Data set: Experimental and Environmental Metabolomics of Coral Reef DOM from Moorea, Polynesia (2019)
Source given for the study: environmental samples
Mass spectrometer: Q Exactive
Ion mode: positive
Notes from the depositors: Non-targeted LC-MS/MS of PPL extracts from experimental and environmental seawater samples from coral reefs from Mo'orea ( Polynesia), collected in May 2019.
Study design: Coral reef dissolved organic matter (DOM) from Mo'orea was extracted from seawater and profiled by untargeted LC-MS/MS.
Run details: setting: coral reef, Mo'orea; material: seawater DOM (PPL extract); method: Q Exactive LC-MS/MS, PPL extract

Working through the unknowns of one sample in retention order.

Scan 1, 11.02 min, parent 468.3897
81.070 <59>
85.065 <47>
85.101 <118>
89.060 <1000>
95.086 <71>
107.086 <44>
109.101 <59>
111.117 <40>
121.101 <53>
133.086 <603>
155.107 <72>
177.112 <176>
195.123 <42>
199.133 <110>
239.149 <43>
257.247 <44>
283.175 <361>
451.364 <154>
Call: C24H54NO7+; most likely C24H50O7 as [M+NH4]+. No structure assigned. Likely class: Organooxygen compounds.
Peaks: 81.070 C6H9+; 85.065 C5H9O+; 85.101 C6H13+; 95.086 C7H11+; 107.086 C8H11+; 109.101 C8H13+; 155.107 C9H15O2+; 195.123 C8H19O5+; 199.133 C11H19O3+; 239.149 C10H23O6+; 257.247 C16H33O2+; 283.175 C12H27O7+; 451.364 C24H51O7+ loss of NH3
Possible structures for C24H50O7 [M+NH4]+ (probability): Hexaethylene glycol monododecyl ether, CCCCCCCCCCCCOCCOCCOCCOCCOCCOCCO, p=0.38; CCCCCCCCCCC(C)OCCOCCOCCOCCOCCOCCO (in silico), p=0.05; not listed, p=0.57

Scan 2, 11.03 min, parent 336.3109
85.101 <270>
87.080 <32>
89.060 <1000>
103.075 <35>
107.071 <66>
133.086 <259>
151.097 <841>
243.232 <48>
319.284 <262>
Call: [M+NH4]+ of C18H38O4; probably Triethylene Glycol Monododecyl Ether, CCCCCCCCCCCCOCCOCCOCCO or a near isomer. Likely class: Organooxygen compounds.
Peaks: 85.101 C6H13+; 107.071 C4H11O3+; 151.097 C6H15O4+; 243.232 C15H31O2+ loss of C3H11NO2; 319.284 C18H39O4+ loss of NH3
Possible structures for C18H38O4 [M+NH4]+ (probability): Triethylene Glycol Monododecyl Ether, CCCCCCCCCCCCOCCOCCOCCO, p=0.72; 2-[2-[2-(10-methylundecoxy)ethoxy]ethoxy]ethanol, CC(C)CCCCCCCCCOCCOCCOCCO, p=0.06; 2-[2-[2-(3-methylundecoxy)ethoxy]ethoxy]ethanol, CCCCCCCCC(C)CCOCCOCCOCCO, p=0.05; 2-[2-[2-(9-methylundecoxy)ethoxy]ethoxy]ethanol, CCC(C)CCCCCCCCOCCOCCOCCO, p=0.04; 2-[2-[2-(5-methylundecoxy)ethoxy]ethoxy]ethanol, CCCCCCC(C)CCCCOCCOCCOCCO, p=0.03; not listed, p=0.10

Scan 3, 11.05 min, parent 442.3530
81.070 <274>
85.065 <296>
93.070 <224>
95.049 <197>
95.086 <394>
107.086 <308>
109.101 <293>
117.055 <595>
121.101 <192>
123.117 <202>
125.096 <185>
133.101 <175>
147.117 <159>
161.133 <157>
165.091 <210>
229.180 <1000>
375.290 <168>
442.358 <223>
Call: Best ion formula, uncertain: C25H48NO5+.
Peaks: 81.070 C6H9+; 85.065 C5H9O+; 93.070 C7H9+; 95.049 C6H7O+; 95.086 C7H11+; 107.086 C8H11+; 109.101 C8H13+; 117.055 C5H9O3+; 123.117 C9H15+; 125.096 C8H13O+; 147.117 C11H15+; 161.133 C12H17+; 165.091 C10H13O2+; 229.180 C13H25O3+; 375.290 C24H39O3+ loss of CH9NO2; 442.358 C25H48NO5+ (precursor)
